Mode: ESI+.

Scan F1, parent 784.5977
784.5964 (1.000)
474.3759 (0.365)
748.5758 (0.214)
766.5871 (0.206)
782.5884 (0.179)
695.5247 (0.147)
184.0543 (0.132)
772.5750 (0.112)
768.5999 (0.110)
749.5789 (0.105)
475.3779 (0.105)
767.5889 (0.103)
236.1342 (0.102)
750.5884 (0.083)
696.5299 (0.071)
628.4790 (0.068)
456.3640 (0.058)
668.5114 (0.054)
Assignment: Mass differences fit H2O to 766.5871, 2 H2O to 748.5758. Formula: undetermined. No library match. Retention time: 6.1 min.

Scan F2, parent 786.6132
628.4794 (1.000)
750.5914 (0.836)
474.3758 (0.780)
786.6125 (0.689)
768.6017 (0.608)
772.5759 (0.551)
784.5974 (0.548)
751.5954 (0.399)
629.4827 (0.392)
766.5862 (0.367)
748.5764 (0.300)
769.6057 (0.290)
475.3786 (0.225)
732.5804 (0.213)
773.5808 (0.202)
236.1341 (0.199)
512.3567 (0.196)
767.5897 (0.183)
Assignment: Mass differences fit H2O to 768.6017, 2 H2O to 750.5914, 3 H2O to 732.5804. Formula: undetermined. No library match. Retention time: 6.0 min.

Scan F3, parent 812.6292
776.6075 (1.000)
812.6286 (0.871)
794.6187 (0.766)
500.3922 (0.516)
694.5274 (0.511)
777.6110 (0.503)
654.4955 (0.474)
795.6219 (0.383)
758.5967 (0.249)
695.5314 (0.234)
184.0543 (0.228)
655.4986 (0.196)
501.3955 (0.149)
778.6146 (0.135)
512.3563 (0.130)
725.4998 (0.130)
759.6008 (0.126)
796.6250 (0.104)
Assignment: Mass differences fit H2O to 794.6187, 2 H2O to 776.6075, 3 H2O to 758.5967. Formula: undetermined. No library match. Retention time: 6.0 min.

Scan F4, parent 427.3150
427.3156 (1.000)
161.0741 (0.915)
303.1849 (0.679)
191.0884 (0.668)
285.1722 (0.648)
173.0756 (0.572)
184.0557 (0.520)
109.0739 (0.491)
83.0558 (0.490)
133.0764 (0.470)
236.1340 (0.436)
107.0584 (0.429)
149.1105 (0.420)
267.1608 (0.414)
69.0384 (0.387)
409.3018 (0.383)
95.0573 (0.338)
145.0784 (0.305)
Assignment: Small ions: 133.0764 C8H9N2+. Formula: undetermined. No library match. Retention time: 6.3 min.

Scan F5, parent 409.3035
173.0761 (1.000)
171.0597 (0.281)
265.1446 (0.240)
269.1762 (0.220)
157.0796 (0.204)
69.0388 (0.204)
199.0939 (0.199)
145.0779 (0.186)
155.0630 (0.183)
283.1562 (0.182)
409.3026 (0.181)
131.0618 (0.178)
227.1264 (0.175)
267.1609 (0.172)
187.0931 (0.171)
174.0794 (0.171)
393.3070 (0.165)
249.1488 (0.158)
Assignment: Formula: undetermined. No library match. Retention time: 6.0 min.

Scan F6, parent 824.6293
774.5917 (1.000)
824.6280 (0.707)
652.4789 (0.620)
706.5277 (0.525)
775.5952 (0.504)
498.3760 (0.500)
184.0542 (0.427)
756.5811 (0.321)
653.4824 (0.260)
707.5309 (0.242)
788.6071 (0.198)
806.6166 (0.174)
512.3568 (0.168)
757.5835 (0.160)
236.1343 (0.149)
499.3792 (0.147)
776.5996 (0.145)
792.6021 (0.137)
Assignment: Mass differences fit H2O to 806.6166, CH4O to 792.6021, 2 H2O to 788.6071. Formula: undetermined. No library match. Retention time: 6.1 min.

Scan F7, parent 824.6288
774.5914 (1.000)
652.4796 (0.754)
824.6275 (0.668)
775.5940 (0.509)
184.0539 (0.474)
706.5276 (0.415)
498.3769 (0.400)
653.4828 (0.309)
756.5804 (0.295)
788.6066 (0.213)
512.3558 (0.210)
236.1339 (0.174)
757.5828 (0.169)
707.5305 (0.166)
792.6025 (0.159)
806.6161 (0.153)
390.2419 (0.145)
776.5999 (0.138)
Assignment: Mass differences fit H2O to 806.6161, CH4O to 792.6025, 2 H2O to 788.6066. Formula: undetermined. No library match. Retention time: 6.1 min.

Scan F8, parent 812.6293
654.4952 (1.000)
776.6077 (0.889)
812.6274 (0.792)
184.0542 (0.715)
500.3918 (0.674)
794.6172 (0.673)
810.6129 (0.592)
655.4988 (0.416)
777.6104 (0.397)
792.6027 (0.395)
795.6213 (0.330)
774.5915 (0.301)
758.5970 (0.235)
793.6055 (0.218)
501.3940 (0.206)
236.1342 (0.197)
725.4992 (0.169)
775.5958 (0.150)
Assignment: Mass differences fit H2O to 794.6172, 2 H2O to 776.6077, 3 H2O to 758.5970. Formula: undetermined. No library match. Retention time: 6.1 min.

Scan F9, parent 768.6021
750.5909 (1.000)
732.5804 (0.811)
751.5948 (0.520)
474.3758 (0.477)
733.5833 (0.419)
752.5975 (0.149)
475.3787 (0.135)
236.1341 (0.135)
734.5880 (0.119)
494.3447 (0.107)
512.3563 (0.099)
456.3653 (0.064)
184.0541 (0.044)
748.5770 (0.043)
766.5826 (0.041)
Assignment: Mass differences fit H2O to 750.5909, 2 H2O to 732.5804. Formula: undetermined. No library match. Retention time: 6.2 min.

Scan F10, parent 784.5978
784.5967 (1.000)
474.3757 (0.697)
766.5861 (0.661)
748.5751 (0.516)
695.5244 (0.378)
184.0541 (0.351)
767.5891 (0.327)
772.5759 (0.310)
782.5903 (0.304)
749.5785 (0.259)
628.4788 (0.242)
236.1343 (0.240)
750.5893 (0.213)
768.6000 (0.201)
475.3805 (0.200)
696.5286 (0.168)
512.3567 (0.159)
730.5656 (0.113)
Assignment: Mass differences fit H2O to 766.5861, 2 H2O to 748.5751, 3 H2O to 730.5656. Formula: undetermined. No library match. Retention time: 6.0 min.

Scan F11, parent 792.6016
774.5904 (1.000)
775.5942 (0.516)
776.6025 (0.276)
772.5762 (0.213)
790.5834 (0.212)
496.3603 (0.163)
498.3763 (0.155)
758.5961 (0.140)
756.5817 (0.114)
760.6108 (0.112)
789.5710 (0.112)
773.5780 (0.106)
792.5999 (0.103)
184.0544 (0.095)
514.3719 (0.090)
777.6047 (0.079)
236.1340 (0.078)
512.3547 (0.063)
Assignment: Mass differences fit H2O to 774.5904, 2 H2O to 756.5817. Formula: undetermined. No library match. Retention time: 6.2 min.

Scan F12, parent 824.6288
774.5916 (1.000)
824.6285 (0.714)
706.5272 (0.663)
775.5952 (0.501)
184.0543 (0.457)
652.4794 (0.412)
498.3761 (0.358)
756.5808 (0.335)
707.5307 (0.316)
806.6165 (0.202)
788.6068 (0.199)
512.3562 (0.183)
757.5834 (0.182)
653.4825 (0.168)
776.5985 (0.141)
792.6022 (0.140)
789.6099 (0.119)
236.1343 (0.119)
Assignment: Mass differences fit H2O to 806.6165, CH4O to 792.6022, 2 H2O to 788.6068. Formula: undetermined. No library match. Retention time: 6.1 min.

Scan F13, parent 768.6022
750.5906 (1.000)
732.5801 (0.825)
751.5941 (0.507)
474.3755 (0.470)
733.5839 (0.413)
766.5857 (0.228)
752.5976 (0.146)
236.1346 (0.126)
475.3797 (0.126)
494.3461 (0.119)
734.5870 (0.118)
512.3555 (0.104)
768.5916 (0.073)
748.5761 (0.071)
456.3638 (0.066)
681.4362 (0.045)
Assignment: Mass differences fit H2O to 750.5906, 2 H2O to 732.5801. Formula: undetermined. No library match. Retention time: 6.2 min.

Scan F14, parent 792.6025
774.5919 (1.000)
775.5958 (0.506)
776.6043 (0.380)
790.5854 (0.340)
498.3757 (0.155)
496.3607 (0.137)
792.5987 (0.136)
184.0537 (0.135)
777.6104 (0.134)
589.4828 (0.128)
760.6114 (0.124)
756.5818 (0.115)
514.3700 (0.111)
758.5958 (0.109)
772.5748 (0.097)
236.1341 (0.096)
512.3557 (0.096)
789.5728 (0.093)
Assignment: Mass differences fit H2O to 774.5919, 2 H2O to 756.5818. Formula: undetermined. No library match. Retention time: 6.2 min.

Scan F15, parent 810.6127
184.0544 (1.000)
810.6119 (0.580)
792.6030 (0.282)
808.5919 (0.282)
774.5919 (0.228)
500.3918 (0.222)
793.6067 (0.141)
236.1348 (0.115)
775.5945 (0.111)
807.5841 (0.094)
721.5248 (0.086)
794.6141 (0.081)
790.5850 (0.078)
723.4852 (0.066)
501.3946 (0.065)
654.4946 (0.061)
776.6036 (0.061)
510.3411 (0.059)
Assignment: Mass differences fit H2O to 792.6030, 2 H2O to 774.5919. Formula: undetermined. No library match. Retention time: 6.1 min.

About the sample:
Sample origin: Cortinarius caperatus
Acquired on: impact HD
Study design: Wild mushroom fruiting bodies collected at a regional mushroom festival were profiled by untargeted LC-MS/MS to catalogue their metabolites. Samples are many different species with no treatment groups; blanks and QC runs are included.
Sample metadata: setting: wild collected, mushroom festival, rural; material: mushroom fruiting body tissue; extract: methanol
Dataset: Mount Pisgah Mushrooms 2019 Samples
